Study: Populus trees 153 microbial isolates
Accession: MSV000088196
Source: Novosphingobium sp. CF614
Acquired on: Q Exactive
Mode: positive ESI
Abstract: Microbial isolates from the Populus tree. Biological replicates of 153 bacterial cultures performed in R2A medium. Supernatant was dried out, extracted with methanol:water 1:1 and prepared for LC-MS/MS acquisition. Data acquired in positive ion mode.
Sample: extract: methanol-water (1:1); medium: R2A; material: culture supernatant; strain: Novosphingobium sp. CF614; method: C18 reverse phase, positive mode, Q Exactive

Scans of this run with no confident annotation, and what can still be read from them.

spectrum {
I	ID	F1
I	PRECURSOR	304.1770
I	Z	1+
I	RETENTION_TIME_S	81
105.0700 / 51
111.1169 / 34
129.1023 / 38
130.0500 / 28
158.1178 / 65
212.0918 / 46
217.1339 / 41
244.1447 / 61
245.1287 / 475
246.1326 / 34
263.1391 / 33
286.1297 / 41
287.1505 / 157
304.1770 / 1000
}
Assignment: [M+H]+ of C15H21N5O2; a weak lead is N=C(N)NCCCC1NC(=O)C(Cc2ccccc2)NC1=O or something close to it. Class: Carboxylic acids and derivatives.
Possible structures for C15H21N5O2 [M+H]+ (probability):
- 0.61 N=C(N)NCCCC1NC(=O)C(Cc2ccccc2)NC1=O
- 0.39 other
Fragment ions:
- 105.0700 = C8H9+
- 111.1169 = C8H15+
- 129.1023 = C6H13N2O+
- 158.1178 = C8H16NO2+
- 217.1339 = C13H17N2O+ (loss of C2H5N3O)
- 244.1447 = C14H18N3O+ (loss of CH4N2O)
- 245.1287 = C14H17N2O2+ (loss of CH5N3)
- 287.1505 = C15H19N4O2+ (loss of NH3)
- 304.1770 = precursor

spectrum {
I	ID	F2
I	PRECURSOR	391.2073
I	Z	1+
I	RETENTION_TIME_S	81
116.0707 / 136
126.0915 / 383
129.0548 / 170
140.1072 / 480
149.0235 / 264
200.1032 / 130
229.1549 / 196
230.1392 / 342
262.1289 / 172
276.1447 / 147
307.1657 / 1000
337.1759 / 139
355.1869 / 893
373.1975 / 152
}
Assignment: Ion formula probably C17H31N2O8+.
Fragment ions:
- 116.0707 = C5H10NO2+
- 126.0915 = C7H12NO+
- 129.0548 = C6H9O3+
- 140.1072 = C8H14NO+
- 149.0235 = C8H5O3+
- 229.1549 = C11H21N2O3+
- 230.1392 = C11H20NO4+
- 262.1289 = C11H20NO6+
- 276.1447 = C12H22NO6+
- 307.1657 = C16H23N2O4+ (loss of CH8O4)
- 337.1759 = C17H25N2O5+ (loss of 3 H2O)
- 355.1869 = C17H27N2O6+ (loss of 2 H2O)
- 373.1975 = C17H29N2O7+ (loss of H2O)

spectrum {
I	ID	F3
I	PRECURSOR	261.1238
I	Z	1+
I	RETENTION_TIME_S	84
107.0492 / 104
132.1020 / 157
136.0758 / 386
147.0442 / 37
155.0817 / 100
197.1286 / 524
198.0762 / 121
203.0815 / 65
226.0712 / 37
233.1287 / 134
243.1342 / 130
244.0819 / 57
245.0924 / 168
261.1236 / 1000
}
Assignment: Ion formula C14H17N2O3+; adduct and structure open.

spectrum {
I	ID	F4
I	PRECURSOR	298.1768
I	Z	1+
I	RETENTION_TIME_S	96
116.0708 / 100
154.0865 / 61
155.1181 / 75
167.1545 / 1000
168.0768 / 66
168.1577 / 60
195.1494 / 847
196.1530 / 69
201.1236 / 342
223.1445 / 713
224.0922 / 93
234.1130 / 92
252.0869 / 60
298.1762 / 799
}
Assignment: Ion formula probably C14H24N3O4+.
Fragment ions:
- 116.0708 = C5H10NO2+
- 154.0865 = C8H12NO2+
- 155.1181 = C8H15N2O+
- 167.1545 = C10H19N2+
- 168.0768 = C7H10N3O2+
- 195.1494 = C11H19N2O+
- 201.1236 = C9H17N2O3+ (loss of C5H7NO)
- 223.1445 = C12H19N2O2+ (loss of C2H5NO2)
- 224.0922 = C11H14NO4+ (loss of C3H10N2)
- 234.1130 = C13H16NO3+ (loss of CH8N2O)
- 298.1762 = precursor

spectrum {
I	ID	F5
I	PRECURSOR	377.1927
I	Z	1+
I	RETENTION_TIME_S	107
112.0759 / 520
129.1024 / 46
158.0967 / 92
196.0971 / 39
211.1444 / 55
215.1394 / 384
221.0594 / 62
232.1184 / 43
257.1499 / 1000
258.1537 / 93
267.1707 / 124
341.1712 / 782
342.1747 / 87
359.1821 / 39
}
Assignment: C16H29N2O8+; most likely C16H28N2O8 as [M+H]+. No structure assigned.
Fragment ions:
- 112.0759 = C6H10NO+
- 129.1024 = C6H13N2O+
- 158.0967 = C11H12N+
- 211.1444 = C11H19N2O2+
- 215.1394 = C10H19N2O3+
- 232.1184 = C10H18NO5+
- 257.1499 = C12H21N2O4+
- 267.1707 = C14H23N2O3+
- 341.1712 = C16H25N2O6+ (loss of 2 H2O)

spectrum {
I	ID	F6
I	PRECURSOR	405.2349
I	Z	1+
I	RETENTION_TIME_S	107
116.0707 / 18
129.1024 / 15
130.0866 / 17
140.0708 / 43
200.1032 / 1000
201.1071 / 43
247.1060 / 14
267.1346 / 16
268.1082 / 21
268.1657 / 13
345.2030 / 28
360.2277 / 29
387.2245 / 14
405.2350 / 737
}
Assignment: Ion formula probably C17H33N4O7+. This scan alone may not settle the call.
Fragment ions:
- 140.0708 = C7H10NO2+
- 200.1032 = C8H14N3O3+
- 405.2350 = precursor

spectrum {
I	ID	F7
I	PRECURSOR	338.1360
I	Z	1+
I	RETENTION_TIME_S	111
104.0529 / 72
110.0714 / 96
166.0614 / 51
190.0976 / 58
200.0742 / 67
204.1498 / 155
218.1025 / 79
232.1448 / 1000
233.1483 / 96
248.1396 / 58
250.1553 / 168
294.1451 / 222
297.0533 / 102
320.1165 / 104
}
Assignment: By mass alone: 110.0714 C5H8N3+. Formula candidates: C15H20N3O6+ (score 0.16, explains 73%).

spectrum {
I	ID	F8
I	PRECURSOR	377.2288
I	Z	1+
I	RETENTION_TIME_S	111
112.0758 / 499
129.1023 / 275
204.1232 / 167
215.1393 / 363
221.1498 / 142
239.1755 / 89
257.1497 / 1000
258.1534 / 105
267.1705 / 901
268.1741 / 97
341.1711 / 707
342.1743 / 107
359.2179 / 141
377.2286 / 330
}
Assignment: C17H33N2O7+; most likely C17H32N2O7 as [M+H]+. No structure assigned.
Fragment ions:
- 112.0758 = C6H10NO+
- 129.1023 = C6H13N2O+
- 204.1232 = C9H18NO4+
- 215.1393 = C10H19N2O3+
- 221.1498 = C9H21N2O4+
- 239.1755 = C13H23N2O2+
- 257.1497 = C12H21N2O4+
- 267.1705 = C14H23N2O3+
- 359.2179 = C17H31N2O6+ (loss of H2O)
- 377.2286 = precursor

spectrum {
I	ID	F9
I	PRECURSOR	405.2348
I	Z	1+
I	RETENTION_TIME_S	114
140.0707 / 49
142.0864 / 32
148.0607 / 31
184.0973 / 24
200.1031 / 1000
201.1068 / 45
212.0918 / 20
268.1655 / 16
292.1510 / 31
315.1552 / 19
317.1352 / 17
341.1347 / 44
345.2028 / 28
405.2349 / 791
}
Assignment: C17H33N4O7+; most likely C17H32N4O7 as [M+H]+. No structure assigned. This scan alone may not settle the call.
Fragment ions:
- 140.0707 = C7H10NO2+
- 200.1031 = C8H14N3O3+
- 405.2349 = precursor

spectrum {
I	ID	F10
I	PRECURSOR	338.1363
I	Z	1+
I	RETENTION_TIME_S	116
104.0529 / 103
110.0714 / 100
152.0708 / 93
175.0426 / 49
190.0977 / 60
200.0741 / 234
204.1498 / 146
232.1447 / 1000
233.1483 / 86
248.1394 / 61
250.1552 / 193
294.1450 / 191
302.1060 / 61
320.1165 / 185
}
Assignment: Ion formula probably C15H20N3O6+. This scan alone may not settle the call.
Fragment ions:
- 110.0714 = C5H8N3+
- 152.0708 = C8H10NO2+
- 190.0977 = C10H12N3O+
- 204.1498 = C12H18N3+
- 232.1447 = C13H18N3O+
- 248.1394 = C13H18N3O2+ (loss of C2H2O4)
- 250.1552 = C13H20N3O2+ (loss of C2O4)
- 294.1450 = C14H20N3O4+ (loss of CO2)

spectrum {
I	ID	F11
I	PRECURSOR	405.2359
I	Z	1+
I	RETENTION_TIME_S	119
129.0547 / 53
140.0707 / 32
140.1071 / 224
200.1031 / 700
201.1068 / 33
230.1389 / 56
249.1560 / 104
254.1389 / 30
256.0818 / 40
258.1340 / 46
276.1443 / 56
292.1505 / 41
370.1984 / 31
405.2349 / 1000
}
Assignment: C17H33N4O7+; most likely C17H32N4O7 as [M+H]+. No structure assigned.
Fragment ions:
- 129.0547 = C6H9O3+
- 140.0707 = C7H10NO2+
- 140.1071 = C8H14NO+
- 200.1031 = C8H14N3O3+
- 230.1389 = C11H20NO4+
- 249.1560 = C9H21N4O4+
- 254.1389 = C13H20NO4+
- 258.1340 = C12H20NO5+
- 276.1443 = C12H22NO6+
- 292.1505 = C11H22N3O6+
- 370.1984 = C17H28N3O6+ (loss of H2O + NH3)
- 405.2349 = precursor

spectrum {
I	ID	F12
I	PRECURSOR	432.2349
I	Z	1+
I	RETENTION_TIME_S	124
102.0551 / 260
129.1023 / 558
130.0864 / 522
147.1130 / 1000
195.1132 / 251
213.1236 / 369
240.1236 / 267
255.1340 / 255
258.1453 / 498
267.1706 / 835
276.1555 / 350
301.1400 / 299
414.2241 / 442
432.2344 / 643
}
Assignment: Ion formula probably C19H34N3O8+.
Fragment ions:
- 102.0551 = C4H8NO2+
- 129.1023 = C6H13N2O+
- 130.0864 = C6H12NO2+
- 147.1130 = C6H15N2O2+
- 195.1132 = C10H15N2O2+
- 213.1236 = C10H17N2O3+
- 240.1236 = C12H18NO4+
- 255.1340 = C12H19N2O4+
- 258.1453 = C11H20N3O4+
- 267.1706 = C14H23N2O3+
- 276.1555 = C11H22N3O5+
- 301.1400 = C13H21N2O6+
- 414.2241 = C19H32N3O7+ (loss of H2O)
- 432.2344 = precursor

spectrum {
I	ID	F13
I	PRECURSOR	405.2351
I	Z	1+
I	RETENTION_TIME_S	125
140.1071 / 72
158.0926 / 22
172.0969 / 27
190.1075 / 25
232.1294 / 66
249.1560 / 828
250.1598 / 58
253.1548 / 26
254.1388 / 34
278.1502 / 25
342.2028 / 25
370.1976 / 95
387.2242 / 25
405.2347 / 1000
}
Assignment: C17H33N4O7+; most likely C17H32N4O7 as [M+H]+. No structure assigned.
Fragment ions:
- 140.1071 = C8H14NO+
- 232.1294 = C9H18N3O4+
- 249.1560 = C9H21N4O4+
- 254.1388 = C13H20NO4+
- 370.1976 = C17H28N3O6+ (loss of H2O + NH3)
- 405.2347 = precursor

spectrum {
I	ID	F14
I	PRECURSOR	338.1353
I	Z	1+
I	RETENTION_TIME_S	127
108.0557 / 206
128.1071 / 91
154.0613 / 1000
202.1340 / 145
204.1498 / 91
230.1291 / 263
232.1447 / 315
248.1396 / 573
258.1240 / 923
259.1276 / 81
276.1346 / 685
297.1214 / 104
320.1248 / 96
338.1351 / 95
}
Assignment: Ion formula probably C15H20N3O6+.
Fragment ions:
- 108.0557 = C5H6N3+
- 128.1071 = C7H14NO+
- 154.0613 = C6H8N3O2+
- 202.1340 = C12H16N3+
- 204.1498 = C12H18N3+
- 230.1291 = C13H16N3O+
- 232.1447 = C13H18N3O+
- 248.1396 = C13H18N3O2+ (loss of C2H2O4)
- 258.1240 = C14H16N3O2+ (loss of CH4O4)
- 276.1346 = C14H18N3O3+ (loss of CH2O3)
- 297.1214 = C14H19NO6+•
- 320.1248 = C15H18N3O5+ (loss of H2O)
- 338.1351 = precursor

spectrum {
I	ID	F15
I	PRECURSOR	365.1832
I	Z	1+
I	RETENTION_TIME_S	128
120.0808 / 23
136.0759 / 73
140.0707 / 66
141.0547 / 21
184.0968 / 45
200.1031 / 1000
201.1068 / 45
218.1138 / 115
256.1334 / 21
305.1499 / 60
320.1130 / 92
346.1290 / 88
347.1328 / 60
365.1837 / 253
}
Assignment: C17H25N4O5+; most likely C17H24N4O5 as [M+H]+. No structure assigned.
Fragment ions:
- 136.0759 = C8H10NO+
- 140.0707 = C7H10NO2+
- 184.0968 = C9H14NO3+
- 200.1031 = C8H14N3O3+
- 218.1138 = C8H16N3O4+
- 305.1499 = C16H21N2O4+ (loss of CH4N2O)
- 365.1837 = precursor

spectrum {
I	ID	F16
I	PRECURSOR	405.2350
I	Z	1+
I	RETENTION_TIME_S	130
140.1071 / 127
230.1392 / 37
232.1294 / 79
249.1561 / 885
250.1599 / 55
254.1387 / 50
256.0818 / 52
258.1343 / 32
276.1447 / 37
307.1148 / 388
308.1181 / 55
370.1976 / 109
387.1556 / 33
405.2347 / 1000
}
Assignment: C17H33N4O7+; most likely C17H32N4O7 as [M+H]+. No structure assigned.
Fragment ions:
- 140.1071 = C8H14NO+
- 230.1392 = C11H20NO4+
- 232.1294 = C9H18N3O4+
- 249.1561 = C9H21N4O4+
- 254.1387 = C13H20NO4+
- 276.1447 = C12H22NO6+
- 370.1976 = C17H28N3O6+ (loss of H2O + NH3)
- 405.2347 = precursor

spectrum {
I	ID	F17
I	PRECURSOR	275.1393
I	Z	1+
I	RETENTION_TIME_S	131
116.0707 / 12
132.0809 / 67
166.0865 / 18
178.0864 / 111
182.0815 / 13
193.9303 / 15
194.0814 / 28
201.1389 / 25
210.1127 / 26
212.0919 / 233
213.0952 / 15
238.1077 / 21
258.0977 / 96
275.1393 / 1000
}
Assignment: Ion formula probably C15H19N2O3+. This scan alone may not settle the call.

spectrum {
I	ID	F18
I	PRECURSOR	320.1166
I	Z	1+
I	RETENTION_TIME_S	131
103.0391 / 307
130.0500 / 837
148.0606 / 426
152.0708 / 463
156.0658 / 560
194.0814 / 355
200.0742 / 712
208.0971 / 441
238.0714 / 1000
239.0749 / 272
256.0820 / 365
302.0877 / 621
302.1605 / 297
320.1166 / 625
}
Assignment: Formula candidates: C13H22NO6S+ (score 0.80, explains 77%). Under C13H22NO6S+: main product ions: 256.0820 C11H14NO6+, 238.0714 C11H12NO5+, 208.0971 C11H14NO3+, 200.0742 C9H14NO2S+, 194.0814 C10H12NO3+, 156.0658 C7H10NO3+, 152.0708 C8H10NO2+, 148.0606 C5H10NO4+, 130.0500 C5H8NO3+, 103.0391 C4H7O3+.

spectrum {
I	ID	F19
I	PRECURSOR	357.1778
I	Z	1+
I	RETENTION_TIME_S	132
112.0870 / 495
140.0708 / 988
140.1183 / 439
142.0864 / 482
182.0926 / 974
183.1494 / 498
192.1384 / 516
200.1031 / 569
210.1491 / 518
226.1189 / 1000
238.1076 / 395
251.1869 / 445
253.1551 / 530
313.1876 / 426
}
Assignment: Neutral losses: CO2 to 313.1876. By mass alone: 142.0864 C7H12NO2+, 140.1183 C7H14N3+, 140.0708 C7H10NO2+, 112.0870 C5H10N3+. Formula candidates: C15H25N4O6+ (score 0.09, explains 100%).

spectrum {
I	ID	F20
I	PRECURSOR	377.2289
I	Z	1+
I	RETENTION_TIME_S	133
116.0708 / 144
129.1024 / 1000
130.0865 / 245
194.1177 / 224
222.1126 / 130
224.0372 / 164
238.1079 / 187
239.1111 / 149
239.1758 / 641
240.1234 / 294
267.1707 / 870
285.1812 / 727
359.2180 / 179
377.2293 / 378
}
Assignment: C17H33N2O7+; most likely C17H32N2O7 as [M+H]+. No structure assigned.
Fragment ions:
- 116.0708 = C5H10NO2+
- 129.1024 = C6H13N2O+
- 130.0865 = C6H12NO2+
- 194.1177 = C11H16NO2+
- 239.1758 = C13H23N2O2+
- 267.1707 = C14H23N2O3+
- 285.1812 = C14H25N2O4+ (loss of C3H8O3)
- 359.2180 = C17H31N2O6+ (loss of H2O)
- 377.2293 = precursor

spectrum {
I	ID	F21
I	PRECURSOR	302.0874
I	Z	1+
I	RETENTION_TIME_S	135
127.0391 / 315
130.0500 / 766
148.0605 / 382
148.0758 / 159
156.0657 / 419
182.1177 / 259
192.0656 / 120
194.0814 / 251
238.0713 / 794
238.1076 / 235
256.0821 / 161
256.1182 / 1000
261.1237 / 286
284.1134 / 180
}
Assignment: C12H16NO8+; most likely C12H15NO8 as [M+H]+. No structure assigned. Class: Carboxylic acids and derivatives.
Fragment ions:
- 127.0391 = C6H7O3+
- 130.0500 = C5H8NO3+
- 148.0605 = C5H10NO4+
- 148.0758 = C9H10NO+
- 156.0657 = C7H10NO3+
- 192.0656 = C10H10NO3+
- 194.0814 = C10H12NO3+
- 238.0713 = C11H12NO5+ (loss of CH2O2 + H2O)
- 256.0821 = C11H14NO6+ (loss of CH2O2)

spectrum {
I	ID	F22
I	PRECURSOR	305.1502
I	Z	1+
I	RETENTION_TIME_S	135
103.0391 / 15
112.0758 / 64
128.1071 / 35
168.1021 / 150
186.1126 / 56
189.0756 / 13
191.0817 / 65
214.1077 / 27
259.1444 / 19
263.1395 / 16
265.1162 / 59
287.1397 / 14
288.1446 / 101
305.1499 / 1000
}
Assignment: Ion formula probably C16H21N2O4+.
Fragment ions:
- 103.0391 = C4H7O3+
- 112.0758 = C6H10NO+
- 128.1071 = C7H14NO+
- 168.1021 = C9H14NO2+
- 186.1126 = C9H16NO3+
- 191.0817 = C10H11N2O2+
- 214.1077 = C10H16NO4+ (loss of C6H5N)
- 259.1444 = C15H19N2O2+ (loss of CH2O2)
- 263.1395 = C14H19N2O3+ (loss of C2H2O)
- 287.1397 = C16H19N2O3+ (loss of H2O)
- 305.1499 = precursor

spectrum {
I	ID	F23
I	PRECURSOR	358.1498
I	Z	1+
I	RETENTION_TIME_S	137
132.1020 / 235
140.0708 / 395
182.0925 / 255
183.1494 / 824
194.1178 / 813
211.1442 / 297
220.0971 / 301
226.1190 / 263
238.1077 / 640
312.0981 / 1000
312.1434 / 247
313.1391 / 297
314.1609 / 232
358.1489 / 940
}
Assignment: Ion formula probably C16H24NO8+.
Fragment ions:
- 132.1020 = C6H14NO2+
- 140.0708 = C7H10NO2+
- 194.1178 = C11H16NO2+
- 220.0971 = C12H14NO3+
- 238.1077 = C12H16NO4+
- 312.1434 = C15H22NO6+ (loss of CH2O2)
- 314.1609 = C15H24NO6+ (loss of CO2)
- 358.1489 = precursor

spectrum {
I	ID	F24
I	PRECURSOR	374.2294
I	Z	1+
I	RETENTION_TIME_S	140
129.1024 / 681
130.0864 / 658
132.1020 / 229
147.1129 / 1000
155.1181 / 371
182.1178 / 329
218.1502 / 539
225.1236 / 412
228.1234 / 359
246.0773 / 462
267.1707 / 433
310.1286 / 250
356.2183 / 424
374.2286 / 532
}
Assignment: C17H32N3O6+; most likely C17H31N3O6 as [M+H]+. No structure assigned.
Fragment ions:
- 129.1024 = C6H13N2O+
- 130.0864 = C6H12NO2+
- 132.1020 = C6H14NO2+
- 147.1129 = C6H15N2O2+
- 155.1181 = C8H15N2O+
- 182.1178 = C10H16NO2+
- 218.1502 = C9H20N3O3+
- 225.1236 = C11H17N2O3+
- 228.1234 = C11H18NO4+
- 267.1707 = C14H23N2O3+
- 356.2183 = C17H30N3O5+ (loss of H2O)
- 374.2286 = precursor

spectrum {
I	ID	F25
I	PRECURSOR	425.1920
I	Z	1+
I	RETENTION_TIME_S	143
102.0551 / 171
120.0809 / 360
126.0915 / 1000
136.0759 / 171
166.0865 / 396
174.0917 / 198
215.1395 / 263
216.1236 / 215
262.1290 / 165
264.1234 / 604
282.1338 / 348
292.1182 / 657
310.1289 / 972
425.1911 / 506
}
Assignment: Ion formula probably C20H29N2O8+.
Possible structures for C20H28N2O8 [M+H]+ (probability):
- 0.19 CC(O)CCC(=O)CC(NC(C)C(=O)NC(Cc1ccc(O)cc1)C(=O)O)C(=O)O
- 0.81 other
Fragment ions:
- 102.0551 = C4H8NO2+
- 120.0809 = C8H10N+
- 126.0915 = C7H12NO+
- 136.0759 = C8H10NO+
- 166.0865 = C9H12NO2+
- 174.0917 = C11H12NO+
- 215.1395 = C10H19N2O3+
- 216.1236 = C10H18NO4+
- 262.1290 = C11H20NO6+
- 264.1234 = C14H18NO4+
- 282.1338 = C14H20NO5+
- 292.1182 = C15H18NO5+
- 310.1289 = C15H20NO6+
- 425.1911 = precursor

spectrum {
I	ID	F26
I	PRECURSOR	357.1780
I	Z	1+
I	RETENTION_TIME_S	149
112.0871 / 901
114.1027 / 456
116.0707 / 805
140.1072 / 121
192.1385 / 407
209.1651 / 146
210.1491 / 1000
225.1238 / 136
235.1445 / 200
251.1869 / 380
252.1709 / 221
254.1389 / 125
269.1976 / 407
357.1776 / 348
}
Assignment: By mass alone: 140.1072 C8H14NO+, 116.0707 C5H10NO2+, 114.1027 C5H12N3+, 112.0871 C5H10N3+. Formula candidates: C15H25N4O6+ (score 0.08, explains 97%).

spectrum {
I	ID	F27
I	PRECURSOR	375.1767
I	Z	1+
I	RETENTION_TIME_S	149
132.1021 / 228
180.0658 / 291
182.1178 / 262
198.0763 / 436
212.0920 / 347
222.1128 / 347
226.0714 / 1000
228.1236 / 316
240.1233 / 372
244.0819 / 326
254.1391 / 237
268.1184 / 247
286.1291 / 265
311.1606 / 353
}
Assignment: C16H27N2O8+; most likely C16H26N2O8 as [M+H]+. No structure assigned. This scan alone may not settle the call.
Fragment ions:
- 132.1021 = C6H14NO2+
- 180.0658 = C9H10NO3+
- 182.1178 = C10H16NO2+
- 198.0763 = C9H12NO4+
- 212.0920 = C10H14NO4+
- 222.1128 = C12H16NO3+
- 226.0714 = C10H12NO5+
- 228.1236 = C11H18NO4+
- 240.1233 = C12H18NO4+
- 244.0819 = C10H14NO6+
- 254.1391 = C13H20NO4+
- 268.1184 = C13H18NO5+
- 286.1291 = C13H20NO6+ (loss of C3H7NO2)
- 311.1606 = C15H23N2O5+ (loss of CH2O2 + H2O)

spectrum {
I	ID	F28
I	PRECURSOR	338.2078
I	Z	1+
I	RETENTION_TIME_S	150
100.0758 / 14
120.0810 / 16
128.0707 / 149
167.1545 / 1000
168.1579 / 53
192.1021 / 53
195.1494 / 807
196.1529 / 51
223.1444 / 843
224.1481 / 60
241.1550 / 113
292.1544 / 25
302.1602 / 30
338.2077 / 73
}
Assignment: C17H28N3O4+; most likely C17H27N3O4 as [M+H]+. No structure assigned. Class: Carboxylic acids and derivatives.
Fragment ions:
- 128.0707 = C6H10NO2+
- 167.1545 = C10H19N2+
- 192.1021 = C11H14NO2+
- 195.1494 = C11H19N2O+
- 223.1444 = C12H19N2O2+
- 241.1550 = C12H21N2O3+ (loss of C5H7NO)
- 338.2077 = precursor

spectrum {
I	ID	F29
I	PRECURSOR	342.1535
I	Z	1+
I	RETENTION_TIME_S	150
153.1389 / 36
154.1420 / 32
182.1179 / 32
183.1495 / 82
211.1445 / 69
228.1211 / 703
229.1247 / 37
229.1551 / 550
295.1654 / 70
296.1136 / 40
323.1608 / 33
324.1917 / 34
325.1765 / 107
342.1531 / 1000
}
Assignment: Ion formula C14H25NNaO7+; adduct and structure open. This ion alone may not settle the call.
